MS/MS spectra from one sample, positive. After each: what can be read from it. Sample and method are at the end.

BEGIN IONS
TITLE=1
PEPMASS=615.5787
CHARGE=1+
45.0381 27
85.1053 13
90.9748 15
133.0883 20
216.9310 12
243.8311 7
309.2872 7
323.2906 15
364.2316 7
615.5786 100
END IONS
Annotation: Tentative composition C38H76N2NaO2+. This ion alone may not settle the call. Elutes at 481 s.

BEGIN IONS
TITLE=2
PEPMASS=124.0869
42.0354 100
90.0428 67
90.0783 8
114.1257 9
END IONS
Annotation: Likely formula C6H9N3 ([M+H]+, ion C6H10N3+). Much of the strong signal is not assigned to this ion. Elutes at 488 s.

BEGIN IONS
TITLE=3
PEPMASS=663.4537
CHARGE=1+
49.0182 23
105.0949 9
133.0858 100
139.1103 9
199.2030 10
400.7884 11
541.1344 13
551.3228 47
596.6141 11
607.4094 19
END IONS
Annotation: Tentative composition C42H64O4P+. Elutes at 494 s.

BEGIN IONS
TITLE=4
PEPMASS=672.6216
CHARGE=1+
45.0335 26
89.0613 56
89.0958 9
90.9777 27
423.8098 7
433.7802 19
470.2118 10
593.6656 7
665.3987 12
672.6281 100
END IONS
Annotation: Small ions: 89.0958 C5H13O+, 45.0335 C2H5O+. Elutes at 494 s.

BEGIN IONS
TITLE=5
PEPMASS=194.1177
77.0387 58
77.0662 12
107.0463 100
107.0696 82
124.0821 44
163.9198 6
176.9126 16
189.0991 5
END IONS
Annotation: Composition C11H16NO2+; not identified further. Much of the strong signal is not assigned to this ion. Elutes at 495 s.

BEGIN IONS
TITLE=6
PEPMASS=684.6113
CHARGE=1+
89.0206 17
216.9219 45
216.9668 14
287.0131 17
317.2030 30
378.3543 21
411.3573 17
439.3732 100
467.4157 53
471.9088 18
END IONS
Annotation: Tentative composition C41H82NO6+. Much of the strong signal is not assigned to this ion. Elutes at 498 s.

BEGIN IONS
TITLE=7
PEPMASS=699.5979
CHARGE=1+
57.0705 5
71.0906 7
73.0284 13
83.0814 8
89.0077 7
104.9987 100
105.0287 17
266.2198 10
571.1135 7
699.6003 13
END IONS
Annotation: Small ions: 73.0284 C3H5O2+, 57.0705 C4H9+. Elutes at 499 s.

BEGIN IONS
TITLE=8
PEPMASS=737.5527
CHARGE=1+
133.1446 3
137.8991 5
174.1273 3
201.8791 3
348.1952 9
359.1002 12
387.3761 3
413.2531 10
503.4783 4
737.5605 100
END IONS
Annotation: Small ions: 174.1273 C12H16N+, 133.1446 C5H17N4+. Elutes at 499 s.

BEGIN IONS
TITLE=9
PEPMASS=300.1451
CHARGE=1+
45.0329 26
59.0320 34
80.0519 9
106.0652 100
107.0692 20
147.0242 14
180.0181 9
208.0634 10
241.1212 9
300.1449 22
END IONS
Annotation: Small ions: 106.0652 C7H8N+, 45.0329 C2H5O+. Elutes at 505 s.

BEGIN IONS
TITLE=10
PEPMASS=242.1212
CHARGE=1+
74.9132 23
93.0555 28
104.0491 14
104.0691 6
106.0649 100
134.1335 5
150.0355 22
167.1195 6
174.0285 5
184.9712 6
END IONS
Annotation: Candidate ion formulas, none certain: C12H20NO2S+ (32% of fragment height). Small ions: 106.0649 C7H8N+. Elutes at 513 s.

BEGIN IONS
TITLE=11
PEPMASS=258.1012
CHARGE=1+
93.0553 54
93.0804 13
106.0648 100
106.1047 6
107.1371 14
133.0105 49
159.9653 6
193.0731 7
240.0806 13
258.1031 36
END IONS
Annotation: Small ions: 106.0648 C7H8N+, 93.0553 C3H9O3+. Elutes at 521 s.

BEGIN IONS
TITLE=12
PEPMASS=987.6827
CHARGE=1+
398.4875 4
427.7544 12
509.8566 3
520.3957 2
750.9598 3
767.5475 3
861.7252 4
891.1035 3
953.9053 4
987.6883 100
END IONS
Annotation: Tentative composition C63H96KO6+. This ion alone may not settle the call. Elutes at 530 s.

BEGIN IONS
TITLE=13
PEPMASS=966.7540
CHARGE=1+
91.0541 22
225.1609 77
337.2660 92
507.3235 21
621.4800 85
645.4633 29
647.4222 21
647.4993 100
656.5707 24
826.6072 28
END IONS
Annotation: Tentative composition C63H100NO6+. Elutes at 532 s.

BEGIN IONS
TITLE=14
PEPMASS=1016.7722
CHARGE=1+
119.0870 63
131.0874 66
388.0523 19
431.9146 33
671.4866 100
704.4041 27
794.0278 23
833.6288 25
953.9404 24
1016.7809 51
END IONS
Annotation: Unassigned. Elutes at 535 s.

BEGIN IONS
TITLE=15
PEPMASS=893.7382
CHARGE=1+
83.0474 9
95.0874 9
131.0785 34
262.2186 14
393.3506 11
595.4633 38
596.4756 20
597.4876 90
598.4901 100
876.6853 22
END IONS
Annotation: Tentative composition C57H98NO6+. What was isolated is the M+1 isotope of that ion. Elutes at 536 s.

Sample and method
Sample origin: Mus musculus
Preparation in this study: Plasma lipidomics by CSH column LC-QTOF (Agilent 6530B), positive mode, MS/MS of pooled samples.
This injection: strain: NOD; method: CSH lipidomics, positive mode, MS/MS, Agilent 6530B QTOF; health: diabetic; material: plasma
Study: Metabolomics Workbench ST000075 - GNPS - Combined Metabolomics and Lipidomics of Type 1 Diabetes (QTOF)
